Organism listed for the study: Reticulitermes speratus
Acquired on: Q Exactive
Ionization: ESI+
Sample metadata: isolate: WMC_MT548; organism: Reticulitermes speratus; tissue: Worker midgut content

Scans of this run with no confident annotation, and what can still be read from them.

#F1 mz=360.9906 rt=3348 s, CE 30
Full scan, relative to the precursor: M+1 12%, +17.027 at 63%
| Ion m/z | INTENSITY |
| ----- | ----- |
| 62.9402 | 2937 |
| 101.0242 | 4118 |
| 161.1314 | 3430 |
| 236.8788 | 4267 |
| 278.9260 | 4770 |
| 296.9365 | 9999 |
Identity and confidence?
Likely inorganic or metal-containing ion. (p = 0.80)

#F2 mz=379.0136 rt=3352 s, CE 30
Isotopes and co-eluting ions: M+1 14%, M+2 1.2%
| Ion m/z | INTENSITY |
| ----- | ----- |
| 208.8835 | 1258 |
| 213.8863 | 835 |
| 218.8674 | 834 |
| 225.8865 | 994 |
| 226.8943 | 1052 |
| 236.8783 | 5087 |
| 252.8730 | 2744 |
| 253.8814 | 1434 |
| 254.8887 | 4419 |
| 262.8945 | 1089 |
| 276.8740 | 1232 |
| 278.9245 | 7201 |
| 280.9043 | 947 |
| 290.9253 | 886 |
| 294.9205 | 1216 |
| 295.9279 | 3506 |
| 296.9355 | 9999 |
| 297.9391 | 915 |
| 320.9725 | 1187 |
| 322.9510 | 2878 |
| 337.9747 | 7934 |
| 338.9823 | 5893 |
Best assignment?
Likely inorganic or metal-containing ion. (p = 0.80)

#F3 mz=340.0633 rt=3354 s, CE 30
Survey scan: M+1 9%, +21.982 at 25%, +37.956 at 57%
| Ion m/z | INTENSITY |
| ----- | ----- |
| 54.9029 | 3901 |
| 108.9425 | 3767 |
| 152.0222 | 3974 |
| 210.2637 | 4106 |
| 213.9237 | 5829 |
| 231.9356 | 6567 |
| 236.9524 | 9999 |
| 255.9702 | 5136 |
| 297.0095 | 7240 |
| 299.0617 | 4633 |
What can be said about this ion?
Likely inorganic or metal-containing ion. (p = 0.65)

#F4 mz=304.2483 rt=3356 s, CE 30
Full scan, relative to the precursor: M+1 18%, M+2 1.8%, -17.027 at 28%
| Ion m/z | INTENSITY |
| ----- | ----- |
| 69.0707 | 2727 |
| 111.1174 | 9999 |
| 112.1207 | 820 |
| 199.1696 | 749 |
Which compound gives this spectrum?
[M+NH4]+ of C16H30O4, probably 2,2,4-Trimethyl-1,3-pentadienol diisobutyrate, CC(C)C(=O)OCC(C)(C)C(OC(=O)C(C)C)C(C)C. (p = 0.87).
Possible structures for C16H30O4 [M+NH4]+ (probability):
  2,2,4-Trimethyl-1,3-pentadienol diisobutyrate, CC(C)C(=O)OCC(C)(C)C(OC(=O)C(C)C)C(C)C, p=0.87
  (3-butanoyloxy-2,2,4-trimethylpentyl) butanoate, CCCC(=O)OCC(C)(C)C(OC(=O)CCC)C(C)C, p=0.04
  none of these, p=0.09
Annotated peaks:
  m/z 199.1696 C12H23O2+
  m/z 111.1174 C8H15+
  m/z 69.0707 C5H9+

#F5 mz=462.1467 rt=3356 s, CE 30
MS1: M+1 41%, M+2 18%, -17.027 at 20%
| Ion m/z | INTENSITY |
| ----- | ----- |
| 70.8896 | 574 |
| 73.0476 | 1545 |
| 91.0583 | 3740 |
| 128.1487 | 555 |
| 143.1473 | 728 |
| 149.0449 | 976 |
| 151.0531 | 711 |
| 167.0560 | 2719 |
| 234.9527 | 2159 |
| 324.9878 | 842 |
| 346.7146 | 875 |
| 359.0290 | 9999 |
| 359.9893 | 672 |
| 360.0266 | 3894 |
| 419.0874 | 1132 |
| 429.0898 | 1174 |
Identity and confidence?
Likely siloxane background ion. (p = 0.95)

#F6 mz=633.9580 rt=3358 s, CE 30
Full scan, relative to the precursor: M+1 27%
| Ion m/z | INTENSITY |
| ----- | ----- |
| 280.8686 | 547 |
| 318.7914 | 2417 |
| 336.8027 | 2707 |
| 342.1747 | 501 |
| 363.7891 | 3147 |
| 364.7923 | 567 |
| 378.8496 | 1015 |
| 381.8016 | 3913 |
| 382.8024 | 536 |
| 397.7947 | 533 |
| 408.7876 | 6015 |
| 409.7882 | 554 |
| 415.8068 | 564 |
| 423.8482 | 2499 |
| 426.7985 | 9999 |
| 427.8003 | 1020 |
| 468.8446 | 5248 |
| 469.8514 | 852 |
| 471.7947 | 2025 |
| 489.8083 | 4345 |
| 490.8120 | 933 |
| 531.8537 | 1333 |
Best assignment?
Likely inorganic or metal-containing ion. (p = 0.80)

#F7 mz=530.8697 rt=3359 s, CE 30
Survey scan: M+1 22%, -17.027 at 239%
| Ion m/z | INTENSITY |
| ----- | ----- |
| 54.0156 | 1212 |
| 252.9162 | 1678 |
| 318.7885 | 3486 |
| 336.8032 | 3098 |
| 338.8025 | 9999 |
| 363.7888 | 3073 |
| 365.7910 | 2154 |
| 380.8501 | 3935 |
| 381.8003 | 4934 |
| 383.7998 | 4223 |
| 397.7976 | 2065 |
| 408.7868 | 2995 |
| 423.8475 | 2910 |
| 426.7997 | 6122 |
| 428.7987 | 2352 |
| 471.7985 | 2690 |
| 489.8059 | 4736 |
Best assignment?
Likely inorganic or metal-containing ion. (p = 0.80)

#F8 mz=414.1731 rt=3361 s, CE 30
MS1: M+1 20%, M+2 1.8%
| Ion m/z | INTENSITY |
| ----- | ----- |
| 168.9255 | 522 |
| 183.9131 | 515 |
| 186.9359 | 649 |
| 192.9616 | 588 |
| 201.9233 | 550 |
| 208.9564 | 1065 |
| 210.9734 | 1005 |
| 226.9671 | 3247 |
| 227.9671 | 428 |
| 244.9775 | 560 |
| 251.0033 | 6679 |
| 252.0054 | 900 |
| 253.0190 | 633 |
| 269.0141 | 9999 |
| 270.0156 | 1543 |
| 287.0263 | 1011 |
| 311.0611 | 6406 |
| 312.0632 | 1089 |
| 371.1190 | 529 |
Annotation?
Likely iron adduct ion: FeC16H38O6S+. (p = 0.77)

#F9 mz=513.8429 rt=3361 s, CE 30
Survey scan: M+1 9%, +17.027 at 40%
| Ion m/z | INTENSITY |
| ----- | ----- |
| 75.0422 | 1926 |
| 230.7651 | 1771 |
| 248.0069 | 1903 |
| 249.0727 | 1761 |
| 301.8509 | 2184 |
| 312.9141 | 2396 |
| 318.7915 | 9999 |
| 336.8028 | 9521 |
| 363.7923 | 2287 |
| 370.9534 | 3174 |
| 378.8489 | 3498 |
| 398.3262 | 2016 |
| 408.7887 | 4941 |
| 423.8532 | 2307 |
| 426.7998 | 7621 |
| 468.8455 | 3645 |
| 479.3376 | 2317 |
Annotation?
Likely inorganic or metal-containing ion. (p = 0.80)

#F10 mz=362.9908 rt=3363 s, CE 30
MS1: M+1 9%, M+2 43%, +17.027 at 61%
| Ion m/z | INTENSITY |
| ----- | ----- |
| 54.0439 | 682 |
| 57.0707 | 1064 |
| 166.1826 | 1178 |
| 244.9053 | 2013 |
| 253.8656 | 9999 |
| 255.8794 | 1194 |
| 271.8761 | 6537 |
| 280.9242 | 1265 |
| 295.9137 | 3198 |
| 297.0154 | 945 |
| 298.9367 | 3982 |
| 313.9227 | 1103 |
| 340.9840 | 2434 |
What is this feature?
Likely inorganic or metal-containing ion. (p = 0.80)

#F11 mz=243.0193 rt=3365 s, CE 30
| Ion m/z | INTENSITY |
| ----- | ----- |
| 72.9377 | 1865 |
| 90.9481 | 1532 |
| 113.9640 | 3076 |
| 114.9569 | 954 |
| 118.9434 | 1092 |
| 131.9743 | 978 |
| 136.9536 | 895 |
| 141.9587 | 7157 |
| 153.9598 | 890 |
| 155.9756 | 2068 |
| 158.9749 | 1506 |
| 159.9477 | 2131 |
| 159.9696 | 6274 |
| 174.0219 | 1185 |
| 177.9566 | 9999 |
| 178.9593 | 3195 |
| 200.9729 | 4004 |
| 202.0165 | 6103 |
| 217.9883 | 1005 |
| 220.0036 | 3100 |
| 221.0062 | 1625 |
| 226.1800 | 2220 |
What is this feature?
Likely inorganic or metal-containing ion. (p = 0.80)

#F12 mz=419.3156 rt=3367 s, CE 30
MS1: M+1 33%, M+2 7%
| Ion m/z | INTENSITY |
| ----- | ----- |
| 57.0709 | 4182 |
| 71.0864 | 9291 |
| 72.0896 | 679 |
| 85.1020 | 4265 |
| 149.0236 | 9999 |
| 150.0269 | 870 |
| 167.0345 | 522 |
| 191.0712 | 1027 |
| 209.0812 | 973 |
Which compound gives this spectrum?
Likely formula C26H42O4 ([M+H]+, ion C26H43O4+). (p = 0.98).
Possible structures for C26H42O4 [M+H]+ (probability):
  Diisononyl phthalate, CC(C)CCCCCCOC(=O)c1ccccc1C(=O)OCCCCCCC(C)C, p=0.30
  Bis(3,5,5-trimethylhexyl) phthalate, CC(CCOC(=O)c1ccccc1C(=O)OCCC(C)CC(C)(C)C)CC(C)(C)C, p=0.05
  bis(2,4-dimethylheptyl) benzene-1,2-dicarboxylate, CCCC(C)CC(C)COC(=O)c1ccccc1C(=O)OCC(C)CC(C)CCC, p=0.03
  none of these, p=0.62
Annotated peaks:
  m/z 209.0812 C11H13O4+
  m/z 191.0712 C11H11O3+
  m/z 167.0345 C8H7O4+
  m/z 149.0236 C8H5O3+
  m/z 85.1020 C6H13+
  m/z 71.0864 C5H11+
  m/z 57.0709 C4H9+

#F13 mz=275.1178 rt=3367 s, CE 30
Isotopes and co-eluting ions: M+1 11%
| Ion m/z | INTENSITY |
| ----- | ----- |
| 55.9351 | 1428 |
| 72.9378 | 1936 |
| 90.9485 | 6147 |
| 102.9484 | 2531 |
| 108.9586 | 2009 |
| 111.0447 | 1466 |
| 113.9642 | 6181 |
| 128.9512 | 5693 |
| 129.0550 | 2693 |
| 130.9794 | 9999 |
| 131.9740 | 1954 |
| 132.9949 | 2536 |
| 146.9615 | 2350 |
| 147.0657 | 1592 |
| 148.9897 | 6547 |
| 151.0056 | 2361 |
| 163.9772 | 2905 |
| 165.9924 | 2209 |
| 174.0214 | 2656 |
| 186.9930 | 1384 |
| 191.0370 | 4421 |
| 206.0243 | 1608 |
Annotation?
Likely iron adduct ion: FeC11H25NO3+. (p = 0.91)

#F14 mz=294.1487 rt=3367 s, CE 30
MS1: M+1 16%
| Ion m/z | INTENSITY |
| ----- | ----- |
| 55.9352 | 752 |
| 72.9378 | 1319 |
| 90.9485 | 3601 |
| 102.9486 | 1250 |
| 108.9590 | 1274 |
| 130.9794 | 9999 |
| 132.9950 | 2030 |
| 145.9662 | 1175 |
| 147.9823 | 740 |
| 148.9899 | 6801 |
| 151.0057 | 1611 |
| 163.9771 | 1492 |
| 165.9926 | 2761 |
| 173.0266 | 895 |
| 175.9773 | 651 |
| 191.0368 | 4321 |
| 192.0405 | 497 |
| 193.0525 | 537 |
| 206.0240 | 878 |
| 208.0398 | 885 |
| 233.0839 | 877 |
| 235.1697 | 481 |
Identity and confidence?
Likely iron adduct ion: FeC12H30O4+. (p = 0.83)

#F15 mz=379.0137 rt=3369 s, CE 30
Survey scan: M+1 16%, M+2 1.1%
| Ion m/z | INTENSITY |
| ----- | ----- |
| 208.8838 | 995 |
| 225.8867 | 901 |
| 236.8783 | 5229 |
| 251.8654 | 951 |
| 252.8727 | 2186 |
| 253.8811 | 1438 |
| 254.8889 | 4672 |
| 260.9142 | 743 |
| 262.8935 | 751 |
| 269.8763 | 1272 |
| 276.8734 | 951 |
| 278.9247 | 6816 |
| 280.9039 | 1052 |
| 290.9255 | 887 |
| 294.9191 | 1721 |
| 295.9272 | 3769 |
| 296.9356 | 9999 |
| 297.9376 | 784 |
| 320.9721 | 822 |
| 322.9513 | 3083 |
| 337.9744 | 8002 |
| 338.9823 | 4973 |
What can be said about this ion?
Likely inorganic or metal-containing ion. (p = 0.80)
